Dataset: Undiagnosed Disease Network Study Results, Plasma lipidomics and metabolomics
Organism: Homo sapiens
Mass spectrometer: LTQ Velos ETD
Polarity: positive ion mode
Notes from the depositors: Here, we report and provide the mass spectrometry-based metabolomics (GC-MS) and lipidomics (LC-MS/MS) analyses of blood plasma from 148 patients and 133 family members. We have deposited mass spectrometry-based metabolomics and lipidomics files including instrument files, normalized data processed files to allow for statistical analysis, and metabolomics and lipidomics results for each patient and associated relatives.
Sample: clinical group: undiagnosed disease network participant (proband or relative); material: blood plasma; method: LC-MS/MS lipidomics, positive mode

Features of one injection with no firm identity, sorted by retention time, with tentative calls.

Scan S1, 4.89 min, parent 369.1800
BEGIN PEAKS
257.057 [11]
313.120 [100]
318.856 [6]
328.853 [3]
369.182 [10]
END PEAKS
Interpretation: Best ion formula, uncertain: C21H25N2O4+. A better scan would help confirm this.

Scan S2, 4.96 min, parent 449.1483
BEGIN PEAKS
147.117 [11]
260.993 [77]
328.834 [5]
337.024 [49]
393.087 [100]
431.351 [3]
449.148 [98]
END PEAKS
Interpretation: Candidate ion formulas, none certain: C20H25N4O6S+ (75% of fragment height); C19H31O8P2+ (79% of fragment height). Neutral losses: C4H8 to 393.087. Low-mass fragments fit 147.117 C11H15+.

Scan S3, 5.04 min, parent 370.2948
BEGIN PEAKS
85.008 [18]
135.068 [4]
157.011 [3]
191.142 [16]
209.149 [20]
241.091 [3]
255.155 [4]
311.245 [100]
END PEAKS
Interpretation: Best ion formula, uncertain: C21H40NO4+.

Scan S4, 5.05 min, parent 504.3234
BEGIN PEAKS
319.110 [7] C17H20O4P+
375.172 [100] C21H28O4P+
431.234 [64] C25H36O4P+
487.297 [20] C29H44O4P+
END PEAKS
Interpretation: Best ion formula, uncertain: C29H47NO4P+.
Candidates for C29H43O4P [M+NH4]+, with the chance of each: 47% CC(C)(C)c1cc2c(c(C(C)(C)C)c1)OP(=O)(O)Oc1c(cc(C(C)(C)C)cc1C(C)(C)C)C2; 53% not listed

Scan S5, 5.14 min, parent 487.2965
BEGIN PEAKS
319.109 [17] C17H20O4P+
375.172 [100] C21H28O4P+
431.234 [16] C25H36O4P+
END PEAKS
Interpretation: Tentatively CC(C)(C)c1cc2c(c(C(C)(C)C)c1)OP(=O)(O)Oc1c(cc(C(C)(C)C)cc1C(C)(C)C)C2 (C29H43O4P, [M+H]+). Likely class: Organic phosphoric acids and derivatives.
Candidates for C29H43O4P [M+H]+, with the chance of each: 53% CC(C)(C)c1cc2c(c(C(C)(C)C)c1)OP(=O)(O)Oc1c(cc(C(C)(C)C)cc1C(C)(C)C)C2; 4% CC(C)(C)c1ccc2c(C(C)(C)C)c1Cc1c(C(C)(C)C)ccc(c1C(C)(C)C)OP(=O)(O)O2; 4% COP1(=O)Oc2c(cc(C(C)(C)C)cc2C(C)(C)C)-c2cc(C(C)(C)C)cc(C(C)(C)C)c2O1; 4% CC(C)(C)c1cc2c(c(C(C)(C)C)c1)Cc1c(cc(C(C)(C)C)cc1C(C)(C)C)OP(=O)(O)O2; 35% not listed

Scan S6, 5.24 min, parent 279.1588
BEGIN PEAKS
149.023 [100] C8H5O3+
229.924 [13]
239.921 [5]
END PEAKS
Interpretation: C16H23O4+; most likely C16H22O4 as [M+H]+. No structure assigned. Likely class: Benzene and substituted derivatives.
Candidates for C16H22O4 [M+H]+, with the chance of each: 30% Dibutyl phthalate, CCCCOC(=O)c1ccccc1C(=O)OCCCC; 8% Diisobutyl phthalate, CC(C)COC(=O)c1ccccc1C(=O)OCC(C)C; 5% MEHP, CCCCC(CC)COC(=O)c1ccccc1C(=O)O; 5% Octyl hydrogen phthalate, CCCCCCCCOC(=O)c1ccccc1C(=O)O; 52% not listed

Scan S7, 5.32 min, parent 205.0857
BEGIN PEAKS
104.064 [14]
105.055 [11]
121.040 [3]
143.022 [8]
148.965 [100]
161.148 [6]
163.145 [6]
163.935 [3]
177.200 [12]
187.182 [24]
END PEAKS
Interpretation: Best ion formula, uncertain: C12H13O3+. A better scan would help confirm this. Some main peaks are unassigned, so the spectrum may be mixed.

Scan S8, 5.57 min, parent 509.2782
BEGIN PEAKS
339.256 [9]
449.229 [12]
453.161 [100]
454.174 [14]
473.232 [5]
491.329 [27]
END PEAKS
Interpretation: Composition C29H43NaO4P+; not identified further. Another ion of the same compound would help confirm this.

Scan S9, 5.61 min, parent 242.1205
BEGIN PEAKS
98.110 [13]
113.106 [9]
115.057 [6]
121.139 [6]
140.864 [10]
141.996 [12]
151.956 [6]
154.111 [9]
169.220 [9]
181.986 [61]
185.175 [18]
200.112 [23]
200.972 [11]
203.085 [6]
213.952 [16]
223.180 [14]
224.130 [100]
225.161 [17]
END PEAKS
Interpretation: Best ion formula, uncertain: C12H20NO2S+. A better scan would help confirm this. Some main peaks are unassigned, so the spectrum may be mixed.

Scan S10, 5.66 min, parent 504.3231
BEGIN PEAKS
319.110 [7] C17H20O4P+
375.172 [100] C21H28O4P+
431.234 [74] C25H36O4P+
487.297 [22] C29H44O4P+
END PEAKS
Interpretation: Best ion formula, uncertain: C29H47NO4P+.
Candidates for C29H43O4P [M+NH4]+, with the chance of each: 47% CC(C)(C)c1cc2c(c(C(C)(C)C)c1)OP(=O)(O)Oc1c(cc(C(C)(C)C)cc1C(C)(C)C)C2; 53% not listed

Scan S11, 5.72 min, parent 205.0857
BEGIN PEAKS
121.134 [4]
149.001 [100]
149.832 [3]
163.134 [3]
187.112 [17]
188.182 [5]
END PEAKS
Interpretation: Best ion formula, uncertain: C12H13O3+. A better scan would help confirm this. Some main peaks are unassigned, so the spectrum may be mixed.

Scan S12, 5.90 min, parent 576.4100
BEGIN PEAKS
121.065 [28] C8H9O+
131.070 [5] C6H11O3+
133.086 [100] C6H13O3+
147.081 [14] C10H11O+
149.096 [5] C10H13O+
165.091 [43] C10H13O2+
167.107 [3]
177.112 [30] C8H17O4+
191.107 [7] C12H15O2+
209.117 [19] C12H17O3+
211.133 [5] C12H19O3+
221.139 [5] C10H21O5+
233.190 [50] C16H25O+
259.206 [8] C18H27O+
277.216 [98] C18H29O2+
321.242 [11]
447.259 [14] C22H39O9+
559.385 [9] C30H55O9+
END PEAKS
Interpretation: Tentatively Anapoe-X-114, CC(C)(C)CC(C)(C)c1ccc(OCCOCCOCCOCCOCCOCCOCCOCCO)cc1 (C30H54O9, [M+NH4]+). Likely class: Benzene and substituted derivatives.
Candidates for C30H54O9 [M+NH4]+, with the chance of each: 61% Anapoe-X-114, CC(C)(C)CC(C)(C)c1ccc(OCCOCCOCCOCCOCCOCCOCCOCCO)cc1; 39% not listed

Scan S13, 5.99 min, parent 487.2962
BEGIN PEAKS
319.109 [18] C17H20O4P+
375.172 [100] C21H28O4P+
431.234 [16] C25H36O4P+
END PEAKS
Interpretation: Tentatively CC(C)(C)c1cc2c(c(C(C)(C)C)c1)OP(=O)(O)Oc1c(cc(C(C)(C)C)cc1C(C)(C)C)C2 (C29H43O4P, [M+H]+). Likely class: Organic phosphoric acids and derivatives.
Candidates for C29H43O4P [M+H]+, with the chance of each: 54% CC(C)(C)c1cc2c(c(C(C)(C)C)c1)OP(=O)(O)Oc1c(cc(C(C)(C)C)cc1C(C)(C)C)C2; 4% CC(C)(C)c1ccc2c(C(C)(C)C)c1Cc1c(C(C)(C)C)ccc(c1C(C)(C)C)OP(=O)(O)O2; 4% COP1(=O)Oc2c(cc(C(C)(C)C)cc2C(C)(C)C)-c2cc(C(C)(C)C)cc(C(C)(C)C)c2O1; 4% CC(C)(C)c1cc2c(c(C(C)(C)C)c1)Cc1c(cc(C(C)(C)C)cc1C(C)(C)C)OP(=O)(O)O2; 34% not listed

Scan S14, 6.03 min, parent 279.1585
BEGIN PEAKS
95.085 [4]
149.023 [100] C8H5O3+
229.924 [7]
END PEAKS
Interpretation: C16H23O4+; most likely C16H22O4 as [M+H]+. No structure assigned. Likely class: Benzene and substituted derivatives.
Candidates for C16H22O4 [M+H]+, with the chance of each: 30% Dibutyl phthalate, CCCCOC(=O)c1ccccc1C(=O)OCCCC; 8% Diisobutyl phthalate, CC(C)COC(=O)c1ccccc1C(=O)OCC(C)C; 5% MEHP, CCCCC(CC)COC(=O)c1ccccc1C(=O)O; 5% Octyl hydrogen phthalate, CCCCCCCCOC(=O)c1ccccc1C(=O)O; 52% not listed

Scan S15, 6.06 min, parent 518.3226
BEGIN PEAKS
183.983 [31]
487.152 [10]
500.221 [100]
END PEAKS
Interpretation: Composition C26H49NO7P+; not identified further. A better scan would help confirm this. Some main peaks are unassigned, so the spectrum may be mixed.

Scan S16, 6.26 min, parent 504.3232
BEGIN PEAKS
95.085 [6] C7H11+
110.999 [4]
140.830 [4]
156.902 [4]
174.128 [8] C12H16N+
184.073 [8] C5H15NO4P+
343.134 [5]
371.166 [6]
375.172 [100] C21H28O4P+
385.175 [5]
392.713 [4]
431.234 [71] C25H36O4P+
441.900 [4]
467.386 [9]
468.389 [10]
485.402 [9]
486.405 [11]
487.296 [23] C29H44O4P+
END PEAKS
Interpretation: Tentatively CC(C)(C)c1cc2c(c(C(C)(C)C)c1)OP(=O)(O)Oc1c(cc(C(C)(C)C)cc1C(C)(C)C)C2 (C29H43O4P, [M+NH4]+). A better scan would help confirm this.
Candidates for C29H43O4P [M+NH4]+, with the chance of each: 59% CC(C)(C)c1cc2c(c(C(C)(C)C)c1)OP(=O)(O)Oc1c(cc(C(C)(C)C)cc1C(C)(C)C)C2; 41% not listed

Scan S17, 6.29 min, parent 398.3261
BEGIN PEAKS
85.016 [13]
149.104 [3]
157.024 [5]
219.277 [12]
227.179 [6]
237.187 [25]
241.121 [9]
255.150 [11]
269.192 [12]
283.229 [10] C20H29N+•
297.300 [7]
339.254 [100] C20H35O4+
380.309 [10]
END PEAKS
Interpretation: Best ion formula, uncertain: C23H44NO4+. Likely class: Fatty Acyls.

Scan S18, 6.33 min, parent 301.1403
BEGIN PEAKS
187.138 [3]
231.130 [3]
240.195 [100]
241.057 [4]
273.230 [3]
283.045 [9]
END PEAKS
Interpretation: Composition C16H22NaO4+; not identified further. Another ion of the same compound would help confirm this. Some main peaks are unassigned, so the spectrum may be mixed.

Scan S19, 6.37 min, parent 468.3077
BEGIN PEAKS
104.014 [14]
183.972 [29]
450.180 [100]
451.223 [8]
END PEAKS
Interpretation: Best ion formula, uncertain: C22H47NO7P+. Some main peaks are unassigned, so the spectrum may be mixed.

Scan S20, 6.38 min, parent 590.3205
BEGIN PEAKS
146.982 [100] C2H5NaO4P+
385.274 [43] C25H37O3+
407.255 [52]
531.248 [82] C27H41NaO7P+
590.322 [7] C30H50NNaO7P+ (precursor)
END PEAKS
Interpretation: Probably LPC 22:6, C30H50NO7P, as [M+Na]+.

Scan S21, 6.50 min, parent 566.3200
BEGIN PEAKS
146.982 [57] C2H5NaO4P+
361.274 [17] C23H37O3+
383.256 [27]
507.249 [100] C25H41NaO7P+
566.323 [21] C28H50NNaO7P+ (precursor)
END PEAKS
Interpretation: Probably LPC 20:4, C28H50NO7P, as [M+Na]+.

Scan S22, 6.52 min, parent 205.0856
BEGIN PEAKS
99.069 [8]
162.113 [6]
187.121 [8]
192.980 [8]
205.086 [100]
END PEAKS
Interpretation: Composition C12H13O3+; not identified further. A better scan would help confirm this.

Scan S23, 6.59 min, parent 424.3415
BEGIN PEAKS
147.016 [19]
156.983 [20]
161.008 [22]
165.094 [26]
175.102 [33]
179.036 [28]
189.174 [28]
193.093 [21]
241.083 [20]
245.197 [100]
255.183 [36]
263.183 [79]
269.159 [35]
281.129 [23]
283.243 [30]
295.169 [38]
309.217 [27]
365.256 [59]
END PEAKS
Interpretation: Best ion formula, uncertain: C25H46NO4+. A better scan would help confirm this.

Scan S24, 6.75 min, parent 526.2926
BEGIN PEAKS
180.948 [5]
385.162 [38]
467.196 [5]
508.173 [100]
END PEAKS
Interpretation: Best ion formula, uncertain: C30H36N7O2+. A better scan would help confirm this. Some main peaks are unassigned, so the spectrum may be mixed.

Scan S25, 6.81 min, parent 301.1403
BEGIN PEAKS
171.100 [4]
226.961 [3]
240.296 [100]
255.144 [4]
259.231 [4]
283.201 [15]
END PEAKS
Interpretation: Composition C16H22NaO4+; not identified further. Another ion of the same compound would help confirm this. Some main peaks are unassigned, so the spectrum may be mixed.
